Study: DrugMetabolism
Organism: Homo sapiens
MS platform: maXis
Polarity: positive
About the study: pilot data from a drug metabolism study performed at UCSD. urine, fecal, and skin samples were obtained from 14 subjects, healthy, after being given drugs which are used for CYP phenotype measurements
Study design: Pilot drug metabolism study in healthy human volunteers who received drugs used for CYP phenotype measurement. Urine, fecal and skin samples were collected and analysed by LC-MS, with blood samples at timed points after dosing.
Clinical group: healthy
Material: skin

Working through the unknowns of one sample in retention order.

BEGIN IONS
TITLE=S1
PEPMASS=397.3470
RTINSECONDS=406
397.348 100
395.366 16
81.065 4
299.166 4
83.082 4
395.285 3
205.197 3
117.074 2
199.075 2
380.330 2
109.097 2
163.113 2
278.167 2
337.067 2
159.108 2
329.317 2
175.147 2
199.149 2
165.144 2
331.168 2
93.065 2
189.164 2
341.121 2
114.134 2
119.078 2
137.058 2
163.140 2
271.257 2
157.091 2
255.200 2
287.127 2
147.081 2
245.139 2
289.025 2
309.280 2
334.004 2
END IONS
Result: Ion formula probably C28H45O+. A better scan would help confirm this.

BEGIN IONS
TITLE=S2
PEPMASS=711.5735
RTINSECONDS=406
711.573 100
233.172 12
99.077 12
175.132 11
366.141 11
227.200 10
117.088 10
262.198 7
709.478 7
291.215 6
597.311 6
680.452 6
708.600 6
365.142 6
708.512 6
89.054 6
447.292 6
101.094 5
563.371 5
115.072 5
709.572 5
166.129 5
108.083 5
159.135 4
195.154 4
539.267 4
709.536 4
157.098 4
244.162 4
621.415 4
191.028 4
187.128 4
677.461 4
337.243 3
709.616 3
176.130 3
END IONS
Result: Ion formula probably C42H79O8+. This ion alone may not settle the call.

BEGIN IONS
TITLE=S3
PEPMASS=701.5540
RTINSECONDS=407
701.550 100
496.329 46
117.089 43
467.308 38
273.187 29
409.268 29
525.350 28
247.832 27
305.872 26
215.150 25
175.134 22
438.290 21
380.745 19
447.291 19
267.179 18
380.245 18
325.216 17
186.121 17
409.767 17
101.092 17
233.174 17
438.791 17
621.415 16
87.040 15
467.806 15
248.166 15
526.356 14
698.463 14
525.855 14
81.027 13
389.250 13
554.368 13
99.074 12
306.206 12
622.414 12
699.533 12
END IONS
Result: Ion formula probably C38H78NaO9+. This ion alone may not settle the call. Much of the strong signal is not assigned to this ion.

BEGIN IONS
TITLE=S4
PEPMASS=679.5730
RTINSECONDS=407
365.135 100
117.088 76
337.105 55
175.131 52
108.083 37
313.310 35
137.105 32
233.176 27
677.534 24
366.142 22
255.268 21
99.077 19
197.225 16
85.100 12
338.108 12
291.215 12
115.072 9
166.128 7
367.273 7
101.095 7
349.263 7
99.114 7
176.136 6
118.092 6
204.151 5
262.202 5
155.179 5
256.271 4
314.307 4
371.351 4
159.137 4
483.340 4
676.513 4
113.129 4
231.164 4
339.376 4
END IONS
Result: Ion formula probably C38H79O9+.

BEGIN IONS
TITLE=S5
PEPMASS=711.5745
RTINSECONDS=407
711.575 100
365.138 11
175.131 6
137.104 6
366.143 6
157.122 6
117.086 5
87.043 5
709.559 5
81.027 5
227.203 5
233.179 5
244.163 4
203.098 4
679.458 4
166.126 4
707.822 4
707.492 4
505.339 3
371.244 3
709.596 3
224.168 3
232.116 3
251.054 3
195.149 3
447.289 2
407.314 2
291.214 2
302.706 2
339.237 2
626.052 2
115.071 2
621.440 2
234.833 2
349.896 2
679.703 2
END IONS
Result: Ion formula probably C42H79O8+. This ion alone may not settle the call.

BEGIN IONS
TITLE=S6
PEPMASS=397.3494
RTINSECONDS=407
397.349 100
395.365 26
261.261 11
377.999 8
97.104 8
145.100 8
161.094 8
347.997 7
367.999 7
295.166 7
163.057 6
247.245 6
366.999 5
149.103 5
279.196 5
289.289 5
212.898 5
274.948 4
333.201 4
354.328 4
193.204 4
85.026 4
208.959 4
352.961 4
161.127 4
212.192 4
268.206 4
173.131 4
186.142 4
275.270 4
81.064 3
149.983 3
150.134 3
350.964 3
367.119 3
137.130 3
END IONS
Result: Ion formula probably C28H45O+. A better scan would help confirm this.

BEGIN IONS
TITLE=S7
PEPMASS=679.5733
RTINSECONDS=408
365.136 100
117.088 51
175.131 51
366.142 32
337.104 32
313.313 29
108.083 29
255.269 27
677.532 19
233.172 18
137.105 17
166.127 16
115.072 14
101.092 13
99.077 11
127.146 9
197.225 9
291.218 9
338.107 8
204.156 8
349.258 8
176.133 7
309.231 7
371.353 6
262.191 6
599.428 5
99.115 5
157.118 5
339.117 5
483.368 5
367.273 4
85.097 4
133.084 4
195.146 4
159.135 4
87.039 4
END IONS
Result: Ion formula probably C38H79O9+.

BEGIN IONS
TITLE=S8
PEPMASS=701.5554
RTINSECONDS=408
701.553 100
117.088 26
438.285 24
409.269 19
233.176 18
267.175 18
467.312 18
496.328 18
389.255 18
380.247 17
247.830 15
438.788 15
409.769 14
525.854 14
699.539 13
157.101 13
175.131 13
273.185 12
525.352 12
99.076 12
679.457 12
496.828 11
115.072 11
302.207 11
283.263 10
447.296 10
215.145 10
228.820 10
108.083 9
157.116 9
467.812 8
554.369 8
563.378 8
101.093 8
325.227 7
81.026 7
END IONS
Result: Ion formula probably C38H78NaO9+. This ion alone may not settle the call.
